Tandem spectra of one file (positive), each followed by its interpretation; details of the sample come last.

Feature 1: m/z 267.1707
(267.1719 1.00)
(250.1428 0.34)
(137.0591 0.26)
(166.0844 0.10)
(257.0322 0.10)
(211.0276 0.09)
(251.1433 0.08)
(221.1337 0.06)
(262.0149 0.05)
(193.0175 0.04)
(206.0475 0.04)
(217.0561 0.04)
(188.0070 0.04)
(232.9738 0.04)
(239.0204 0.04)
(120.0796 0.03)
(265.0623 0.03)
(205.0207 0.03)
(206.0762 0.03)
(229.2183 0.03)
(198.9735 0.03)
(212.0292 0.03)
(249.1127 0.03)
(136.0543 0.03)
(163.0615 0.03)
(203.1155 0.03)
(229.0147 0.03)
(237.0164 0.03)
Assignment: Ion C14H23N2O3+, likely [M+H]+ of C14H22N2O3; structure open. Elutes at 61 s.

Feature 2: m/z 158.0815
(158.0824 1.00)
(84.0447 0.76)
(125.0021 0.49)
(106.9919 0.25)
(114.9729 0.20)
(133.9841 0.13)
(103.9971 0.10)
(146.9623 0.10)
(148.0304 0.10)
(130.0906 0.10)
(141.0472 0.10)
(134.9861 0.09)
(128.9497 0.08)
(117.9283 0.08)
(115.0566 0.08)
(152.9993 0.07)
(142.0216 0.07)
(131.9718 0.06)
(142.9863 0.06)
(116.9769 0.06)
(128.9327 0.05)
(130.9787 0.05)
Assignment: Ion C7H12NO3+, likely [M+H]+ of C7H11NO3; structure open. Elutes at 64 s.

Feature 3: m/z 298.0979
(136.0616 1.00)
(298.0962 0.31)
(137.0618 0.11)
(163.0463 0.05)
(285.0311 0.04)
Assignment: [M+H]+ of C11H15N5O3S; best candidate, uncertain: 5'-methylthioadenosine, CSCC1OC(n2cnc3c(N)ncnc32)C(O)C1O. Estimated probability 0.69. Elutes at 66 s.
Structure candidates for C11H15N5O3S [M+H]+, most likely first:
  5'-methylthioadenosine, CSCC1OC(n2cnc3c(N)ncnc32)C(O)C1O 0.69
  not listed 0.31
Assigned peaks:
  136.0616: C5H6N5+
  298.0962: C11H16N5O3S+ precursor

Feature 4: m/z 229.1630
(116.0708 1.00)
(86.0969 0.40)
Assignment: Low-mass fragments fit 86.0969 C5H12N+. Elutes at 69 s.

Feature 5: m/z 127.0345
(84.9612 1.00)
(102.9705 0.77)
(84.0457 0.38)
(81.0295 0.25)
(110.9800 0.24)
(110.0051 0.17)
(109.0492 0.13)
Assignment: Neutral losses: CH2O2 to 81.0295. Elutes at 74 s.

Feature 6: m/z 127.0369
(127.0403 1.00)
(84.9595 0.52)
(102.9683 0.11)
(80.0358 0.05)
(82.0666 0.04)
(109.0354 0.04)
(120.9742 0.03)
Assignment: Likely inorganic or metal-containing ion. Estimated probability 0.80. Elutes at 78 s.

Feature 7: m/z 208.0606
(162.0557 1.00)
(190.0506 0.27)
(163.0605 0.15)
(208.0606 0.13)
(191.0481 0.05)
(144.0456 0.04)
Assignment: Ion C10H10NO4+, likely [M+H]+ of C10H9NO4; structure open. A better scan would help confirm this. Estimated probability 0.90. Elutes at 94 s.
Assigned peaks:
  144.0456: C9H6NO+ (loss of CH2O2 + H2O)
  162.0557: C9H8NO2+ (loss of CH2O2)
  190.0506: C10H8NO3+ (loss of H2O)
  208.0606: C10H10NO4+ precursor

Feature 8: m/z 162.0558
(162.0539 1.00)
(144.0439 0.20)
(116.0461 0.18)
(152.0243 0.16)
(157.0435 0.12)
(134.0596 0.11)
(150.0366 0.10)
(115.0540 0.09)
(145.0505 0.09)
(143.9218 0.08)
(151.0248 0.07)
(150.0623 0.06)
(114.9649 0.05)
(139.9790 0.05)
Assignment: Ion formula C9H8NO2+; adduct and structure open. May be an in-source fragment. Elutes at 94 s.

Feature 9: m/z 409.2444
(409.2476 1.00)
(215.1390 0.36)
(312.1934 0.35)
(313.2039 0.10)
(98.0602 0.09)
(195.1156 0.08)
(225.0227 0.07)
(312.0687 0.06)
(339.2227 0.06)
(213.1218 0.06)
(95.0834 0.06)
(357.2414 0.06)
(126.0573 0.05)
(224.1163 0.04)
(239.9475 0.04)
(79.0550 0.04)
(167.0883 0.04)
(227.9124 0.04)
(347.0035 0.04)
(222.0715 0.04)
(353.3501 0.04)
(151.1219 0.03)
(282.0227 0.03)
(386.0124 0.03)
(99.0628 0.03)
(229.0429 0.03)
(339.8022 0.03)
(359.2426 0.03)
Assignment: Ion C20H33N4O5+, likely [M+H]+ of C20H32N4O5; structure open. Likely class: Polypeptides. A better scan would help confirm this. Estimated probability 0.93. Elutes at 100 s.
Structure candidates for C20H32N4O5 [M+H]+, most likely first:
  CC(C)C(NC(=O)C1CCCN1C(=O)C1CCCN1C(=O)C1CCCN1)C(=O)O (in silico) 0.21
  not listed 0.79
Assigned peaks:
  79.0550: C6H7+
  98.0602: C5H8NO+
  151.1219: C9H15N2+
  195.1156: C15H15+
  213.1218: C10H17N2O3+
  215.1390: C10H19N2O3+
  313.2039: C18H25N4O+ (loss of C2H8O4)
  409.2476: C20H33N4O5+ precursor

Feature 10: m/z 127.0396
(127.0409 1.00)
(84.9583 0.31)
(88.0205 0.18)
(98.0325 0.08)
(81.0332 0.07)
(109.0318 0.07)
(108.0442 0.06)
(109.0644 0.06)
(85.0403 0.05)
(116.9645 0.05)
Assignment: Neutral losses: CH2O2 to 81.0332. Low-mass fragments fit 85.0403 C3H5N2O+. Elutes at 107 s.

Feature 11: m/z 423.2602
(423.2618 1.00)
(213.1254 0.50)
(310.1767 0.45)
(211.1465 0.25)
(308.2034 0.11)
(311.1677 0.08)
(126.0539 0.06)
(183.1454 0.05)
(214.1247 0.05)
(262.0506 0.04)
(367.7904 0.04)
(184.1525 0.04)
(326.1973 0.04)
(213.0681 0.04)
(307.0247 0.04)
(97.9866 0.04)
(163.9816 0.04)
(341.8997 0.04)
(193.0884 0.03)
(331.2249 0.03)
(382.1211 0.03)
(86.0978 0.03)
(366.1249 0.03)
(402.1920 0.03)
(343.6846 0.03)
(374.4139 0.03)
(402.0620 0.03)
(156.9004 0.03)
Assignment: Ion C21H35N4O5+, likely [M+H]+ of C21H34N4O5; structure open. Estimated probability 0.80. Elutes at 112 s.
Structure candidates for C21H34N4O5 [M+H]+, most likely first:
  CCC(C)C(N)C(=O)N1CCCC1C(=O)N1CCCC1C(=O)N1CCCC1C(=O)O (in silico) 0.11
  CC(C)CC(N)C(=O)N1CCCC1C(=O)N1CCCC1C(=O)N1CCCC1C(=O)O (in silico) 0.04
  not listed 0.85
Assigned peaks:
  86.0978: C5H12N+
  97.9866: C3NO3+
  310.1767: C15H24N3O4+
  326.1973: C17H28NO5+ (loss of C4H7N3)
  331.2249: C16H31N2O5+ (loss of C5H4N2)
  423.2618: C21H35N4O5+ precursor

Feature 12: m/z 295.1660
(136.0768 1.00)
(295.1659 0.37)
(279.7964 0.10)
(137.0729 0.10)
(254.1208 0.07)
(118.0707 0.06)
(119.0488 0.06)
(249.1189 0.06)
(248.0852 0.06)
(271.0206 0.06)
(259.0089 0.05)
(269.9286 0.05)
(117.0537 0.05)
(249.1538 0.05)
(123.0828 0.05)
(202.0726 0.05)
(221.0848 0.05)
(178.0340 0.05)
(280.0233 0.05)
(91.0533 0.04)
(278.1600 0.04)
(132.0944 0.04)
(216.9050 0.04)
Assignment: [M+H]+ of C15H22N2O4; a weak lead is H-Tyr-Leu-OH, CC(C)CC(NC(=O)C(N)Cc1ccc(O)cc1)C(=O)O or something close to it. Likely class: Carboxylic acids and derivatives. Estimated probability 0.56. Elutes at 114 s.
Assigned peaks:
  91.0533: C7H7+
  117.0537: C5H9O3+
  119.0488: C8H7O+
  136.0768: C8H10NO+
  295.1659: C15H23N2O4+ precursor

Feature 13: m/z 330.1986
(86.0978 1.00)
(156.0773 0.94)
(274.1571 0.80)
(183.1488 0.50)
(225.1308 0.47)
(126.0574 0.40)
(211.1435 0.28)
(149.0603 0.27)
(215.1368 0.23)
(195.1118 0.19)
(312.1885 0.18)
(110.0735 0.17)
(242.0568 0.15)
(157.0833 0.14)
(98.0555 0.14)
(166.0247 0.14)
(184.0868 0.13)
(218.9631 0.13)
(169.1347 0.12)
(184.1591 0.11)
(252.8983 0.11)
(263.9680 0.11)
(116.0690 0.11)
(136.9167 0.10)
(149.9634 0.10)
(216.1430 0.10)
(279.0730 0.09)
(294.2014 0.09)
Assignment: Neutral losses: H2O to 312.1885. Low-mass fragments fit 169.1347 C9H17N2O+, 86.0978 C5H12N+. Elutes at 116 s.

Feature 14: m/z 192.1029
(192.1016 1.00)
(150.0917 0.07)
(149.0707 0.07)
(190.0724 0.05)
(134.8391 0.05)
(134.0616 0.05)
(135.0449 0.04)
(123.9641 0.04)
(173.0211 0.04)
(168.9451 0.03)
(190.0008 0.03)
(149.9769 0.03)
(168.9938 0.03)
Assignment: Ion formula C11H14NO2+; adduct and structure open. A better scan would help confirm this. Elutes at 125 s.

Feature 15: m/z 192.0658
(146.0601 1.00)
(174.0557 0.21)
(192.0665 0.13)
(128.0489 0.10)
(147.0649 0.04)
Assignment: [M+H]+ of C10H9NO3; best candidate, uncertain: (2-oxo-2,3-dihydro-1H-indol-3-yl)acetic acid, O=C(O)CC1C(O)=Nc2ccccc21. A better scan would help confirm this. Estimated probability 0.57. Elutes at 130 s.
Structure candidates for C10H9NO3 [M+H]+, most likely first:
  (2-oxo-2,3-dihydro-1H-indol-3-yl)acetic acid, O=C(O)CC1C(O)=Nc2ccccc21 0.57
  5-hydroxyindole-3-acetic acid, O=C(O)Cc1c[nH]c2ccc(O)cc12 0.04
  not listed 0.39
Assigned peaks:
  128.0489: C9H6N+ (loss of CH2O2 + H2O)
  146.0601: C9H8NO+ (loss of CH2O2)
  174.0557: C10H8NO2+ (loss of H2O)
  192.0665: C10H10NO3+ precursor

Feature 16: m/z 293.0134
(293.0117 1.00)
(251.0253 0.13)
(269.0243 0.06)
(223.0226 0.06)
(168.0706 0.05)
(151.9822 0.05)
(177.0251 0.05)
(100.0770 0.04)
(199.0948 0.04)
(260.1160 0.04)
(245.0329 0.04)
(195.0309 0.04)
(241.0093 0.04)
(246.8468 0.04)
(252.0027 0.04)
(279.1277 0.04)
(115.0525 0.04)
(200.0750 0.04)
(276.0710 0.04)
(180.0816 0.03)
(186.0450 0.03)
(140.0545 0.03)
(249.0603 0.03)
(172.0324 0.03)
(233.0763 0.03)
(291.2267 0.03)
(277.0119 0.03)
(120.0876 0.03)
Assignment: Tentative composition C9H10N4NaO2S2+. A better scan would help confirm this. Elutes at 136 s.

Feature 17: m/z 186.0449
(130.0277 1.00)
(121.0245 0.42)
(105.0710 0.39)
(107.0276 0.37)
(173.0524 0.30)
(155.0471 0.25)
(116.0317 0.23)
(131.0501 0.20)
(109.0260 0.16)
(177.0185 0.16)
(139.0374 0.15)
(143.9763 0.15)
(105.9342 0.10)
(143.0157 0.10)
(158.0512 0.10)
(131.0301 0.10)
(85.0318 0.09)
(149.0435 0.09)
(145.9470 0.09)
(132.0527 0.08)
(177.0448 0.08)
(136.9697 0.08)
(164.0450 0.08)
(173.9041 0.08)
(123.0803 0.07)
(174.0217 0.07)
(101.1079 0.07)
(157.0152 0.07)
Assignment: Not annotated. Elutes at 137 s.

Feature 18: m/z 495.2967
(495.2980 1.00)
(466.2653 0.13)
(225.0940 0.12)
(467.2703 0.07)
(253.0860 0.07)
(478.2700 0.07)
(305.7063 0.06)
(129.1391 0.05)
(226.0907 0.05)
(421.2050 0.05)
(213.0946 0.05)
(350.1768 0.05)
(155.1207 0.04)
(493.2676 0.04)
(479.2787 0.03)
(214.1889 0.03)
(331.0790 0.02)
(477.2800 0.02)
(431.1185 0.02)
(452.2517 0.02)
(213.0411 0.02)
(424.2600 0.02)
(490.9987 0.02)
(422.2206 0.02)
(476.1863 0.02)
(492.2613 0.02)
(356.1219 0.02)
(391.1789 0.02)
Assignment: Ion formula C28H39N4O4+; adduct and structure open. A better scan would help confirm this. Elutes at 138 s.

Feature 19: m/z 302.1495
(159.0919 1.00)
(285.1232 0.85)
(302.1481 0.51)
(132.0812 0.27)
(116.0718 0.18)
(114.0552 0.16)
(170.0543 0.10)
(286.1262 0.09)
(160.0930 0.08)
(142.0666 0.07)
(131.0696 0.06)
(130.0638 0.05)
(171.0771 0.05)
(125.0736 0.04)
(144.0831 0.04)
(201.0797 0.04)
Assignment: Likely trp-pro, NC(Cc1c[nH]c2ccccc12)C(=O)N1CCCC1C(=O)O or a close isomer (C16H19N3O3, [M+H]+). Likely class: Carboxylic acids and derivatives. Estimated probability 0.90. Elutes at 140 s.
Structure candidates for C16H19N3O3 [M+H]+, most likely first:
  trp-pro, NC(Cc1c[nH]c2ccccc12)C(=O)N1CCCC1C(=O)O 0.90
  not listed 0.10
Assigned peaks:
  114.0552: C5H8NO2+
  116.0718: C5H10NO2+
  131.0696: C6H11O3+
  132.0812: C9H10N+
  159.0919: C10H11N2+
  171.0771: C7H11N2O3+
  285.1232: C16H17N2O3+ (loss of NH3)
  302.1481: C16H20N3O3+ precursor

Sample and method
Species: Homo sapiens
Acquired on: impact
Preparation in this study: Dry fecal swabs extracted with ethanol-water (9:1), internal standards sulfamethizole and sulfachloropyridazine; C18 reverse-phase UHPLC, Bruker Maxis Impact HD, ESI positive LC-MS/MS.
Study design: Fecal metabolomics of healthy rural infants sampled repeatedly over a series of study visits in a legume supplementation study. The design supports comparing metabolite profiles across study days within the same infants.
Material: feces
Time: day 12
Clinical group: healthy
Extract: ethanol-water (9:1)
Method: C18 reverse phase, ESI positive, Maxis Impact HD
Title: Malawi Legume Study
Accession: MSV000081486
